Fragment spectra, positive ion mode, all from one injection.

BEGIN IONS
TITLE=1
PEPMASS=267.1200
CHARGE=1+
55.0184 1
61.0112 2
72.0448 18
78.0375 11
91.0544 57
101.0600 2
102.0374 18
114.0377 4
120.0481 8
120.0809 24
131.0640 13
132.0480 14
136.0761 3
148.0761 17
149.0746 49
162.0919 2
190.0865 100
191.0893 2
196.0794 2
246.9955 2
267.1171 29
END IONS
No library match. Formula: undetermined. Fragments with one fitting formula: 120.0809 C8H10N+, 91.0544 C7H7+, 72.0448 C3H6NO+. Retention time: 3.8 min.

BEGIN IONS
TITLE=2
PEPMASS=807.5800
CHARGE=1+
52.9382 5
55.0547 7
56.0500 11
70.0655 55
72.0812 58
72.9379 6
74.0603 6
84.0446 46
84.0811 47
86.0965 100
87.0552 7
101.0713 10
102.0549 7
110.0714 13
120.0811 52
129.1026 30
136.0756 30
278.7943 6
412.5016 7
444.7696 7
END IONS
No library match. Formula: undetermined. Fragments with one fitting formula: 129.1026 C6H13N2O+, 120.0811 C8H10N+, 102.0549 C4H8NO2+, 101.0713 C4H9N2O+, 87.0552 C3H7N2O+, 86.0965 C5H12N+, 84.0811 C5H10N+, 84.0446 C4H6NO+, 74.0603 C3H8NO+, 72.0812 C4H10N+, 70.0655 C4H8N+, 56.0500 C3H6N+, 55.0547 C4H7+. Retention time: 5.1 min.

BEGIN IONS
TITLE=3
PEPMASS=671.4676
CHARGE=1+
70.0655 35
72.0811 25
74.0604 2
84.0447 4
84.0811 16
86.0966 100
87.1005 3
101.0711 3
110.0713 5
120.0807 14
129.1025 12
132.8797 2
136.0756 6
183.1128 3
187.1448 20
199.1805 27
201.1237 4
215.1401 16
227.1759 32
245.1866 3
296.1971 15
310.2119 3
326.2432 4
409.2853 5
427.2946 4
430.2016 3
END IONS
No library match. Formula: undetermined. Fragments with one fitting formula: 129.1025 C6H13N2O+, 120.0807 C8H10N+, 86.0966 C5H12N+, 84.0811 C5H10N+, 72.0811 C4H10N+, 70.0655 C4H8N+. Retention time: 3.9 min.

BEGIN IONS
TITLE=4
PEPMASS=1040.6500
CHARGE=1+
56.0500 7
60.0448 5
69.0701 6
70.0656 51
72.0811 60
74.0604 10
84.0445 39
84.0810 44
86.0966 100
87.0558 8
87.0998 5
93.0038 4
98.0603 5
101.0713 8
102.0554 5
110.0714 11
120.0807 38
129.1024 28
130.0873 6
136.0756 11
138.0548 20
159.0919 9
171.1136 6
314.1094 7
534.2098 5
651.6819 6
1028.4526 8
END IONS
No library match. Formula: undetermined. Fragments with one fitting formula: 159.0919 C10H11N2+, 130.0873 C6H12NO2+, 120.0807 C8H10N+, 101.0713 C4H9N2O+, 98.0603 C5H8NO+, 87.0558 C3H7N2O+, 86.0966 C5H12N+, 84.0810 C5H10N+, 84.0445 C4H6NO+, 74.0604 C3H8NO+, 72.0811 C4H10N+, 70.0656 C4H8N+, 69.0701 C5H9+, 56.0500 C3H6N+. Retention time: 5.0 min.

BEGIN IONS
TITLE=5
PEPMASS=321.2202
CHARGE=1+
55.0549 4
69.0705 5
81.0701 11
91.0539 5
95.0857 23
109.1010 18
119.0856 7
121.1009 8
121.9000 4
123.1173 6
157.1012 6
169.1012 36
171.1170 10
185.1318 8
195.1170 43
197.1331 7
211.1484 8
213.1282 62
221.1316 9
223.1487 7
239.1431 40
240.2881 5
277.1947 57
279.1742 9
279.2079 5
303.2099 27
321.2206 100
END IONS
Tentative composition C23H29O+. Retention time: 4.2 min.
Structure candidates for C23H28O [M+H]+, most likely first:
  0.10 CC1=CC2=CCC3=C(CCC45C(=O)CCC4(C)CC=C35)C2(C)CC1
  0.90 not listed
Annotated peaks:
  55.0549: C4H7+
  69.0705: C5H9+
  81.0701: C6H9+
  91.0539: C7H7+
  95.0857: C7H11+
  109.1010: C8H13+
  119.0856: C9H11+
  121.1009: C9H13+
  123.1173: C9H15+
  157.1012: C12H13+
  169.1012: C13H13+
  171.1170: C13H15+
  185.1318: C14H17+
  195.1170: C15H15+
  197.1331: C15H17+
  211.1484: C16H19+
  213.1282: C15H17O+
  221.1316: C17H17+
  223.1487: C17H19+ loss of C6H10O
  239.1431: C17H19O+ loss of C6H10
  277.1947: C21H25+ loss of C2H4O
  279.1742: C20H23O+ loss of C3H6
  303.2099: C23H27+ loss of H2O
  321.2206: precursor

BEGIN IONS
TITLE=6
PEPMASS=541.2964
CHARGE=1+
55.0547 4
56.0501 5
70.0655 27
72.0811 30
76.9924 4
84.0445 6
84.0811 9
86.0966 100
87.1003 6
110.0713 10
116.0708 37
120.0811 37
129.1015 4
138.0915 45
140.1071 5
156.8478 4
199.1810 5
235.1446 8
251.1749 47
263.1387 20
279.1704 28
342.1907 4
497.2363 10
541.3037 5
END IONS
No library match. Formula candidates: C23H45N2O12+, score 0.26. Fragments with one fitting formula: 120.0811 C8H10N+, 116.0708 C5H10NO2+, 110.0713 C5H8N3+, 86.0966 C5H12N+, 84.0811 C5H10N+, 84.0445 C4H6NO+, 72.0811 C4H10N+, 70.0655 C4H8N+, 56.0501 C3H6N+. Retention time: 3.7 min.

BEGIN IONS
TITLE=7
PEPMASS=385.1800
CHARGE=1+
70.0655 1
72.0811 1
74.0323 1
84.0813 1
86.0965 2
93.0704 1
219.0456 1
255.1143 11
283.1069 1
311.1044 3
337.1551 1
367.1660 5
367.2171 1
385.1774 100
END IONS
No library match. Formula: undetermined. Fragments with one fitting formula: 93.0704 C7H9+, 86.0965 C5H12N+, 84.0813 C5H10N+, 72.0811 C4H10N+, 70.0655 C4H8N+. Retention time: 3.7 min.

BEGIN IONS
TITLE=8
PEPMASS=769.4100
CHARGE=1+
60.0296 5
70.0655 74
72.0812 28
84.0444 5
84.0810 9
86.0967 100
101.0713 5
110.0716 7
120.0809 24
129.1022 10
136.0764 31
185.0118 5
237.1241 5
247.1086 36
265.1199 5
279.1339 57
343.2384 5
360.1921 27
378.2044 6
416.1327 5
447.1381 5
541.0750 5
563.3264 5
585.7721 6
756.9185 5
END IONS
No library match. Formula: undetermined. Fragments with one fitting formula: 136.0764 C8H10NO+, 120.0809 C8H10N+, 86.0967 C5H12N+, 84.0810 C5H10N+, 84.0444 C4H6NO+, 72.0812 C4H10N+, 70.0655 C4H8N+. Retention time: 3.5 min.

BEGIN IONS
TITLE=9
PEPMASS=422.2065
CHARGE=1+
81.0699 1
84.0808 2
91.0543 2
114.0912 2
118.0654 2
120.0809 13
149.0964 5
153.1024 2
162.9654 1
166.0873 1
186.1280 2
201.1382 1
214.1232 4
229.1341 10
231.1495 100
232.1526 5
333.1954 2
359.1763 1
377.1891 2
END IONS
Tentative composition C24H28N3O4+. Retention time: 5.2 min.
Annotated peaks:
  120.0809: C8H10N+
  149.0964: C10H13O+
  214.1232: C14H16NO+
  229.1341: C14H17N2O+
  231.1495: C14H19N2O+

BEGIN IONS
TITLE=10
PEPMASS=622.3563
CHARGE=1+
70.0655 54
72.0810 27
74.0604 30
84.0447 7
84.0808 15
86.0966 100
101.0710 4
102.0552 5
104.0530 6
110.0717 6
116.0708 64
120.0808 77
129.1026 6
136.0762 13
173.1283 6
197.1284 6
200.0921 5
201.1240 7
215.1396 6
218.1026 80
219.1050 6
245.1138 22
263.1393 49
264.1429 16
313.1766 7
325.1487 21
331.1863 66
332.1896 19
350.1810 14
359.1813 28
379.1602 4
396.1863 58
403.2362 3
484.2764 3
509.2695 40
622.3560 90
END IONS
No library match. Formula: undetermined. Fragments with one fitting formula: 136.0762 C8H10NO+, 129.1026 C6H13N2O+, 120.0808 C8H10N+, 116.0708 C5H10NO2+, 102.0552 C4H8NO2+, 86.0966 C5H12N+, 84.0808 C5H10N+, 84.0447 C4H6NO+, 74.0604 C3H8NO+, 72.0810 C4H10N+, 70.0655 C4H8N+. Retention time: 3.3 min.

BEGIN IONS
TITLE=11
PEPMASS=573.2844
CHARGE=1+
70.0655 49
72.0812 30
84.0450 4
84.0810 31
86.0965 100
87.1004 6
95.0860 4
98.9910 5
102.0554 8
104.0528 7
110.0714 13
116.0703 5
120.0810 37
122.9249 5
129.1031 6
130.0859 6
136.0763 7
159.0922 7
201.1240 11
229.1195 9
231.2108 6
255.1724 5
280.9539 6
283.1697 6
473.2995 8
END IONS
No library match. Formula: undetermined. Fragments with one fitting formula: 159.0922 C10H11N2+, 136.0763 C8H10NO+, 129.1031 C6H13N2O+, 120.0810 C8H10N+, 116.0703 C5H10NO2+, 102.0554 C4H8NO2+, 86.0965 C5H12N+, 84.0810 C5H10N+, 72.0812 C4H10N+, 70.0655 C4H8N+. Retention time: 3.6 min.

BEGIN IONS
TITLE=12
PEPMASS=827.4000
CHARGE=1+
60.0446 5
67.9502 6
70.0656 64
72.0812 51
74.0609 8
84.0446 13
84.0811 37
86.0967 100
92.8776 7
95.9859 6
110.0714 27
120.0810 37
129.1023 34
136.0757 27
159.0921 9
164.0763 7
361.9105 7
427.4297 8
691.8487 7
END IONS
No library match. Formula: undetermined. Fragments with one fitting formula: 159.0921 C10H11N2+, 120.0810 C8H10N+, 110.0714 C5H8N3+, 86.0967 C5H12N+, 84.0811 C5H10N+, 84.0446 C4H6NO+, 74.0609 C3H8NO+, 72.0812 C4H10N+, 70.0656 C4H8N+, 60.0446 C2H6NO+. Retention time: 3.8 min.

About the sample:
Organism: Mus musculus
Acquired on: Q Exactive
Study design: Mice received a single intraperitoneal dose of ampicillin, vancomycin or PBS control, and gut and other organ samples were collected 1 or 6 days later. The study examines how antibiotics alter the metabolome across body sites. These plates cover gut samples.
Run details: material: caecum; method: reverse phase C18, positive ESI, Q Exactive; extract: methanol-water (1:1)
Dataset: ABX 3D Mouse Plates 1-16
Repository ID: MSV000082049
